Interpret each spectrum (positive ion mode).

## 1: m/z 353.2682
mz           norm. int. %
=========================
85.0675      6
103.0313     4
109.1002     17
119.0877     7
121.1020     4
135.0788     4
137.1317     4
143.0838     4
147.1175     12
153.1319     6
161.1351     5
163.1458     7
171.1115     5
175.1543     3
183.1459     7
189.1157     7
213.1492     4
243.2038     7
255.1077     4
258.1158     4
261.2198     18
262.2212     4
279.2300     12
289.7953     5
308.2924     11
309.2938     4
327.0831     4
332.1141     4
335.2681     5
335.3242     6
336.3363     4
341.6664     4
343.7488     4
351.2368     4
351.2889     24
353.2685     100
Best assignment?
Ion formula probably C21H37O4+. Observed at 7.3 min.

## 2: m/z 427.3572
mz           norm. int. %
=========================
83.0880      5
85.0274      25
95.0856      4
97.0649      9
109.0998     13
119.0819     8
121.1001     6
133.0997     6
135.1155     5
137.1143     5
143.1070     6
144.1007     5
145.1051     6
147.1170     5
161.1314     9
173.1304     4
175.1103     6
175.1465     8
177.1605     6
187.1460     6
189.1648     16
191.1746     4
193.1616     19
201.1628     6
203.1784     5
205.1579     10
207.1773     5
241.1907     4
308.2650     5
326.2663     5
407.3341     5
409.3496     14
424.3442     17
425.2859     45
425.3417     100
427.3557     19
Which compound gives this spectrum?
Ion formula probably C29H47O2+. Observed at 7.3 min.

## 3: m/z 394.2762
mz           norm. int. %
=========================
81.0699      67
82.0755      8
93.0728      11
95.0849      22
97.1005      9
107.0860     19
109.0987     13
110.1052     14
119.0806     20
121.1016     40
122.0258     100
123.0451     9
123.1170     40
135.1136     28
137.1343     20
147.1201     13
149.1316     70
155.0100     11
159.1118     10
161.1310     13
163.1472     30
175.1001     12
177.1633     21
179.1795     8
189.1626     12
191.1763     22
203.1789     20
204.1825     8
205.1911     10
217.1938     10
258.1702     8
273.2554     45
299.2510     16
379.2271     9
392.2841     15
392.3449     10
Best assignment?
[M+H]+ of C23H39NO2S; best candidate, uncertain: S-geranylgeranyl-cysteine, CC(C)=CCCC(C)=CCCC(C)=CCCC(C)=CCSCC(N)C(=O)O. Observed at 7.3 min.
Peaks: m/z 81.0699 C6H9+; m/z 95.0849 C7H11+; m/z 97.1005 C7H13+; m/z 107.0860 C8H11+; m/z 121.1016 C9H13+; m/z 122.0258 C3H8NO2S+; m/z 123.1170 C9H15+; m/z 147.1201 C8H19S+; m/z 149.1316 C11H17+; m/z 161.1310 C12H17+; m/z 163.1472 C12H19+; m/z 177.1633 C13H21+; m/z 179.1795 C13H23+; m/z 189.1626 C14H21+; m/z 203.1789 C15H23+; m/z 217.1938 C16H25+; m/z 273.2554 C20H33+
Ranked candidates for C23H39NO2S [M+H]+: S-geranylgeranyl-cysteine, CC(C)=CCCC(C)=CCCC(C)=CCCC(C)=CCSCC(N)C(=O)O (54%); CC(C)=CCCC(C)=CCC(C=C(C)CCC=C(C)C)SCC(N)C(=O)O (6%); CC(C)=CCCC(C)=CCCC(C)=CCCC(C)=CCNC(CS)C(=O)O (5%); CC(C)=CCCC(C)=CCCC(C)=CCCC(C)=CCOC(=O)C(N)CS (3%); not listed (32%)

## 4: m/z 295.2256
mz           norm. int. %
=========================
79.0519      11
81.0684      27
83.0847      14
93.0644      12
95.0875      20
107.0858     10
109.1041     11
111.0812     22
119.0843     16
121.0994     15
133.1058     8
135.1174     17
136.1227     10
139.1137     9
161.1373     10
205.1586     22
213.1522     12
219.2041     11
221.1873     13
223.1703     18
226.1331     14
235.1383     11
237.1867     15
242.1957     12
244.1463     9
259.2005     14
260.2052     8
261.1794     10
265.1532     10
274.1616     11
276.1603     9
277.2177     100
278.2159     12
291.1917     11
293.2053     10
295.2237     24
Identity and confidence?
Ion formula probably C18H31O3+. Observed at 7.3 min.

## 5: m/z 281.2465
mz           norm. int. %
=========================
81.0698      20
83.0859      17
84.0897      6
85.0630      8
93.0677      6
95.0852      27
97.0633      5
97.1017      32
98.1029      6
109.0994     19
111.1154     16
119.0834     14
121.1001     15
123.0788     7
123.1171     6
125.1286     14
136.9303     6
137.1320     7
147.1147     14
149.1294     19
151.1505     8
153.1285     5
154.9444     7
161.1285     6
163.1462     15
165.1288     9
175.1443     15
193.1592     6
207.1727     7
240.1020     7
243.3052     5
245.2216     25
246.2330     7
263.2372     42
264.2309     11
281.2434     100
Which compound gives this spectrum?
Low-mass fragments fit 137.1320 C10H17+, 123.1171 C9H15+, 121.1001 C9H13+, 95.0852 C7H11+, 83.0859 C6H11+, 81.0698 C6H9+. Observed at 7.4 min.

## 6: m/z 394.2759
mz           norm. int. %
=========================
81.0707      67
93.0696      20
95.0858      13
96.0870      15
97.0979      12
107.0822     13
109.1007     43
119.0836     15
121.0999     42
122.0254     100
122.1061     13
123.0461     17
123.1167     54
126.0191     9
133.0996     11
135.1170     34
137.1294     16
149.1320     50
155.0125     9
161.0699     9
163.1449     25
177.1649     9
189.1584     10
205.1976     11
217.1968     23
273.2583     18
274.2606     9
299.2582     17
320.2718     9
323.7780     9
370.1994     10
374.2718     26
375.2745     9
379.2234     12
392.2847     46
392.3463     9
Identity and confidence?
The ion is C23H40NO2S+. This scan alone may not settle the call. Observed at 7.4 min.

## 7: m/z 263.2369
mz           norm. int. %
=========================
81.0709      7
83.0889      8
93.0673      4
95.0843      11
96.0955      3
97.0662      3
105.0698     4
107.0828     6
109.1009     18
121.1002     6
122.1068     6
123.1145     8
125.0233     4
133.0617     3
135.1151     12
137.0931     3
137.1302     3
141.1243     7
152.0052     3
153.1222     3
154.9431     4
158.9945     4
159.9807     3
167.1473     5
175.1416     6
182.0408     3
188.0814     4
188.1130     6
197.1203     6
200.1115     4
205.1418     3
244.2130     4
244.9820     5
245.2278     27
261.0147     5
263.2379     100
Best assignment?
Low-mass fragments fit 121.1002 C9H13+, 109.1009 C8H13+, 105.0698 C8H9+. Observed at 7.4 min.

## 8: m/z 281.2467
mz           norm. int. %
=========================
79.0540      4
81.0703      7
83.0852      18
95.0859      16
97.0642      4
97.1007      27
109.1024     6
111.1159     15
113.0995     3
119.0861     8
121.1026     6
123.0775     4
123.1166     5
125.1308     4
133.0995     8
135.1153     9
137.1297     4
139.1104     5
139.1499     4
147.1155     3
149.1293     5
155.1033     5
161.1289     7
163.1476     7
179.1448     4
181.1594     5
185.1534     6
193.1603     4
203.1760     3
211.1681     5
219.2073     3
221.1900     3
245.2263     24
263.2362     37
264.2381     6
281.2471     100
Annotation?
C18H33O2+; most likely C18H32O2 as [M+H]+. No structure assigned. Class: Fatty Acyls. Observed at 7.4 min.
Peaks: m/z 79.0540 C6H7+; m/z 81.0703 C6H9+; m/z 83.0852 C6H11+; m/z 95.0859 C7H11+; m/z 97.0642 C6H9O+; m/z 97.1007 C7H13+; m/z 111.1159 C8H15+; m/z 119.0861 C9H11+; m/z 123.1166 C9H15+; m/z 139.1104 C9H15O+; m/z 147.1155 C11H15+; m/z 163.1476 C12H19+; m/z 185.1534 C11H21O2+ (C7H12 lost); m/z 211.1681 C13H23O2+ (C5H10 lost); m/z 221.1900 C15H25O+ (C3H8O lost); m/z 245.2263 C18H29+ (2 H2O lost); m/z 263.2362 C18H31O+ (H2O lost); m/z 281.2471 precursor

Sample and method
Organism: Mus musculus
MS platform: maXis
Preparation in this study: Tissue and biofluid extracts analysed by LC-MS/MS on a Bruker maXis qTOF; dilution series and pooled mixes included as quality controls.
This injection: treatment: saline, Streptococcus; material: feces
Title: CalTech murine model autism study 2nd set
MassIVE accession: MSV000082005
